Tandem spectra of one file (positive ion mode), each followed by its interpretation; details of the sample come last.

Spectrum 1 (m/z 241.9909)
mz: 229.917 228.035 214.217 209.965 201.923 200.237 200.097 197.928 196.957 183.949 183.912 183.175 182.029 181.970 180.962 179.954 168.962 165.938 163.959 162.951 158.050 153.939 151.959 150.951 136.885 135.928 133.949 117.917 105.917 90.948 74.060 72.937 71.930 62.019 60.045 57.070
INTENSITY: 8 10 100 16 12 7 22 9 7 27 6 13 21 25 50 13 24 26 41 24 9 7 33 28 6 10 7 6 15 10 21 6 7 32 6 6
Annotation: Likely inorganic or metal-containing ion. (p = 0.80). Retention time: 3.5 min.

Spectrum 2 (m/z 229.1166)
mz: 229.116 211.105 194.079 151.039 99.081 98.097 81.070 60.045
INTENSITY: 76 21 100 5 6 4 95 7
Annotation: Neutral losses: H2O to 211.105, H2O + NH3 to 194.079. Fragments with one fitting formula: 99.081 C6H11O+, 81.070 C6H9+, 60.045 C2H6NO+. No formula scored well. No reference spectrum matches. Retention time: 4.1 min.

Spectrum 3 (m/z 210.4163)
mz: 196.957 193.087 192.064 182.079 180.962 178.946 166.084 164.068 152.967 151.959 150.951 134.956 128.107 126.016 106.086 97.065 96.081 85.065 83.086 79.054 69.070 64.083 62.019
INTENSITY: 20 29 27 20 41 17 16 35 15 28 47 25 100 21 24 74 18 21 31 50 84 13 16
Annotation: No formula scored well. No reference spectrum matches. Retention time: 4.1 min.

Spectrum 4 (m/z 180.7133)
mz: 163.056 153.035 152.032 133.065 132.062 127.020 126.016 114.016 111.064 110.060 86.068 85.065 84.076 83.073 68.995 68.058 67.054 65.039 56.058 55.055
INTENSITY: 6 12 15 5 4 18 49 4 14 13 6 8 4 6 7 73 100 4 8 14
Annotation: No formula scored well. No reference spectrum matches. Retention time: 4.1 min.

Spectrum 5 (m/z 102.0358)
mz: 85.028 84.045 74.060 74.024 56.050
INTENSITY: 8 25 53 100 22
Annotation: Fragments with one fitting formula: 56.050 C3H6N+. No formula scored well. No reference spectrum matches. Retention time: 3.2 min.

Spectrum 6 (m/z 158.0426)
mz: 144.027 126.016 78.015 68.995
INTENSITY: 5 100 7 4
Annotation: Ion formula probably C4H9NNaO4+. Another ion of the same compound would help confirm this. (p = 0.61). Retention time: 4.0 min.
Peaks: 68.995: CH2NaO2+; 126.016: C3H5NNaO3+; 144.027: C3H7NNaO4+

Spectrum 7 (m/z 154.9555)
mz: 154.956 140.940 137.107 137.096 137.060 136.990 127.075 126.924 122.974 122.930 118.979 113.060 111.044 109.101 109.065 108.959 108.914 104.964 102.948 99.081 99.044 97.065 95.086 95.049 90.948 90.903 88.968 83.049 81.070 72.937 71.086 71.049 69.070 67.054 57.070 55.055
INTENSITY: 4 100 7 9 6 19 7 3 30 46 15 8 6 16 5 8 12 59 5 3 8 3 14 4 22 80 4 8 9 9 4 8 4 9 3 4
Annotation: Reads as iron adduct ion (FeC2H8O2Cl+). (p = 0.97). Retention time: 3.0 min.

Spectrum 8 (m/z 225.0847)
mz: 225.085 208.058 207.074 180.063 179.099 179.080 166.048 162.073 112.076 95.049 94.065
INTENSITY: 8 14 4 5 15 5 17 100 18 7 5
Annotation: Ion formula probably C8H12F3N2O2+. Another ion of the same compound would help confirm this. (p = 0.75). Retention time: 4.1 min.
Peaks: 94.065: C6H8N+; 95.049: C6H7O+; 112.076: C6H10NO+; 162.073: C7H10F2NO+; 166.048: C6H7F3NO+; 179.080: C7H10F3N2+; 180.063: C7H9F3NO+; 208.058: C8H9F3NO2+; 225.085: C8H12F3N2O2+ precursor

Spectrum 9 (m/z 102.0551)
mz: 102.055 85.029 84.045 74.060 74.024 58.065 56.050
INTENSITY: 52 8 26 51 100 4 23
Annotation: Likely Homoserine lactone, NC1CCOC1=O (C4H7NO2, [M+H]+). Class: Carboxylic acids and derivatives. (p = 0.76). Retention time: 4.1 min.
Peaks: 56.050: C3H6N+; 58.065: C3H8N+; 74.024: C2H4NO2+; 74.060: C3H8NO+; 84.045: C4H6NO+; 85.029: C4H5O2+; 102.055: C4H8NO2+ precursor
Structure candidates for C4H7NO2 [M+H]+, most likely first: Homoserine lactone, NC1CCOC1=O 0.76; other 0.24

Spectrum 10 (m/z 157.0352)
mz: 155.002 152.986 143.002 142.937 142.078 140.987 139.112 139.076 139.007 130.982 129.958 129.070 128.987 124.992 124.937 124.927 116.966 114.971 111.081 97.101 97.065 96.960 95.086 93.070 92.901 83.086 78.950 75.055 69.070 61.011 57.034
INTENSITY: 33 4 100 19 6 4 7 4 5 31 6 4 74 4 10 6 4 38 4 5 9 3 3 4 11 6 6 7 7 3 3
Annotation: Ion formula probably C4H13O2S2+. Another ion of the same compound would help confirm this. Retention time: 3.3 min.

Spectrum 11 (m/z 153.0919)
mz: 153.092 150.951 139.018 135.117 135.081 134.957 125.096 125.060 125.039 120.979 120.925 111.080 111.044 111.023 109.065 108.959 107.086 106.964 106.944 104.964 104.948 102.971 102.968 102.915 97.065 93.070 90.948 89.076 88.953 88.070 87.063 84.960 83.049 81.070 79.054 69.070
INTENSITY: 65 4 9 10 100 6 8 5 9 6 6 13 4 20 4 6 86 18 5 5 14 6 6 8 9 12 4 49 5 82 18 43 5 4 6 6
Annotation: Ion formula probably C9H13O2+. Another ion of the same compound would help confirm this. Retention time: 3.5 min.

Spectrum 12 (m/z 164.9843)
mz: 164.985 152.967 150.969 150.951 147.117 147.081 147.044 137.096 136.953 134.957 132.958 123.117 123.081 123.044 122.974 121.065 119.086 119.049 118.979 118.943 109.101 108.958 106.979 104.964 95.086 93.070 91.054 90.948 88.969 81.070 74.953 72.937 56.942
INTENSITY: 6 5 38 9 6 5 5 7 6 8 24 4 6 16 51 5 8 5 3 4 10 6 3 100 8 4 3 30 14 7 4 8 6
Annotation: Reads as iron adduct ion (FeC3H9O4+). (p = 0.97). Retention time: 3.1 min.

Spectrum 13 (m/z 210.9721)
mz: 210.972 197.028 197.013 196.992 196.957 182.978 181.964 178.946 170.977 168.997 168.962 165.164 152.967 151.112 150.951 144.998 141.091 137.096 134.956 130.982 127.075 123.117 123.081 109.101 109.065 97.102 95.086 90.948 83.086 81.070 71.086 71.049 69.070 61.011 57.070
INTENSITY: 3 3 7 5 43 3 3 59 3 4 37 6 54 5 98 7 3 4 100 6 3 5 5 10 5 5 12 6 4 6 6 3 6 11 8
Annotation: Likely inorganic or metal-containing ion. (p = 0.80). Retention time: 3.4 min.

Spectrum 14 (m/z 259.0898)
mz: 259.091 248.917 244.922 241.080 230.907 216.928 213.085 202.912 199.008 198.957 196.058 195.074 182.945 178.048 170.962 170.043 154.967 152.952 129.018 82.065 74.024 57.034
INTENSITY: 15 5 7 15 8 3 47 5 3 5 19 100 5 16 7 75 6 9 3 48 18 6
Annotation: Neutral losses: H2O to 241.080, CH2O2 to 213.085, CH2O2 + H2O to 195.074. Formula candidates: C8H16N2NaO6+ 0.65. Top candidate: [M+Na]+ of C8H16N2O6. If C8H16N2NaO6+: fragment formulas: 241.080 C8H14N2NaO5+, 213.085 C7H14N2NaO4+, 196.058 C7H11NNaO4+, 195.074 C7H12N2NaO3+, 170.043 C5H9NNaO4+, 82.065 C5H8N+, 74.024 C2H4NO2+, 57.034 C3H5O+. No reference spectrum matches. Retention time: 3.4 min.

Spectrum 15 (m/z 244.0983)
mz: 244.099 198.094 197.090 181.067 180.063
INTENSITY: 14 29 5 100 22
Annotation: [M+H]+ of C8H13F3N2O3; best candidate, uncertain: N(6)-trifluoroacetyl-lysine, NC(CCCCNC(=O)C(F)(F)F)C(=O)O. Class: Carboxylic acids and derivatives. What was isolated is the M+1 isotope of that ion. (p = 0.58). Retention time: 4.3 min.

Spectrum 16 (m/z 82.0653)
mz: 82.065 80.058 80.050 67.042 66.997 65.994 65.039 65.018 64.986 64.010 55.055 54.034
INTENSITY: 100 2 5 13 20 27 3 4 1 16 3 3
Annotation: Ion C5H8N+, likely [M+H]+ of C5H7N; structure open. Retention time: 4.1 min.

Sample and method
MS platform: Q Exactive HF
Material: river surface water
Method: LC-HRMS Q Exactive HF, positive mode
Extract: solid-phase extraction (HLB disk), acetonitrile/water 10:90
Setting: river, Luxembourg monitoring
Data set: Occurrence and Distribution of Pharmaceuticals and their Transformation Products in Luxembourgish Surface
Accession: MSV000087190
